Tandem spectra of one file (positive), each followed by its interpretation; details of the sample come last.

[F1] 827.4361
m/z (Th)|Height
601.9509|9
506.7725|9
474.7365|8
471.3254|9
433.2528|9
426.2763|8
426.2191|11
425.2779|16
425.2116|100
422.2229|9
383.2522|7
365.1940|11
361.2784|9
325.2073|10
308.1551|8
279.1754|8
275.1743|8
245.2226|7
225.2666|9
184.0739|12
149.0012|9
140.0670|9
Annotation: Ion formula probably C40H68NaO16+. This scan alone may not settle the call. Retention 482 s.
Peaks:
184.0739 = C9H12O4+•
279.1754 = C20H23O+
425.2116 = C29H29O3+

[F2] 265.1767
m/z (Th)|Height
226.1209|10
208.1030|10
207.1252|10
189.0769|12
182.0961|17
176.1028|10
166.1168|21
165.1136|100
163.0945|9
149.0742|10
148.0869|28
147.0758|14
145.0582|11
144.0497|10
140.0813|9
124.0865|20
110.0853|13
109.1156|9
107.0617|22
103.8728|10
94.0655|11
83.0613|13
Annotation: Ion formula probably C12H21N6O+. Another ion of the same compound would help confirm this. Retention 800 s.
Peaks:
83.0613 = C4H7N2+ loss of C8H14N4O
94.0655 = C6H8N+ loss of C6H13N5O
124.0865 = C6H10N3+ loss of C6H11N3O
140.0813 = C6H10N3O+ loss of C6H11N3
148.0869 = C8H10N3+ loss of C4H11N3O
165.1136 = C8H13N4+ loss of C4H8N2O
207.1252 = C10H15N4O+ loss of C2H6N2

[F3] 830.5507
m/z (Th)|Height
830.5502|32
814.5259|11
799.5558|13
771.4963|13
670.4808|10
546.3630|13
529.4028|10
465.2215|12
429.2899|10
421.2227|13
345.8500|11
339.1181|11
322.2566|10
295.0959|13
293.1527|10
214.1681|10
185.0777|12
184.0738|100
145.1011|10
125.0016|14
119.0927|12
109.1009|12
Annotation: Ion formula probably C44H81NO11P+. Retention 475 s.
Peaks:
109.1009 = C8H13+
145.1011 = C11H13+
184.0738 = C5H15NO4P+
421.2227 = C23H33O7+
529.4028 = C30H58O5P+
670.4808 = C37H69NO7P+ loss of C7H12O4
814.5259 = C43H77NO11P+ loss of CH4
830.5502 = C44H81NO11P+ (precursor)

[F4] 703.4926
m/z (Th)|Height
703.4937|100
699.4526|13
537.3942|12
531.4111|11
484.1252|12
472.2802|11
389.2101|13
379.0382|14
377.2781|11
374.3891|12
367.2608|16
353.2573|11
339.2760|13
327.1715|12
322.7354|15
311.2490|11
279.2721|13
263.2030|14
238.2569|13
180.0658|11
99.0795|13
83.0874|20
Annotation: Ion formula probably C36H72NaO11+. Another ion of the same compound would help confirm this. Retention 577 s.

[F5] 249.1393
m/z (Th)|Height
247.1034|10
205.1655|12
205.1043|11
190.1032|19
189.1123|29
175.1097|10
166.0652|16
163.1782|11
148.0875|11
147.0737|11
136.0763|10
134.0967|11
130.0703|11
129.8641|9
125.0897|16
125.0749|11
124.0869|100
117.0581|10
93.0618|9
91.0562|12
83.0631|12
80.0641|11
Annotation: No confident formula. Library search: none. Retention 746 s.

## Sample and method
Source: Mus musculus
Mass spectrometer: maXis
Study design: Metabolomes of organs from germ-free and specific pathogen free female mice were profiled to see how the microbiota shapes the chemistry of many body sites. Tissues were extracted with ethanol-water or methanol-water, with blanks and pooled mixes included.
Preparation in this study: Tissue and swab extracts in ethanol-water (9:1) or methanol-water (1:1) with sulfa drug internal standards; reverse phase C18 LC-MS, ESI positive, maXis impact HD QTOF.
Genotype: germ free
Method: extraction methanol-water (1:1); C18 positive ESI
Extract: methanol-water (1:1)
Sex: female
Health: healthy
Data set: 3D Germ Free and Specific Pathogen Free Mice
Repository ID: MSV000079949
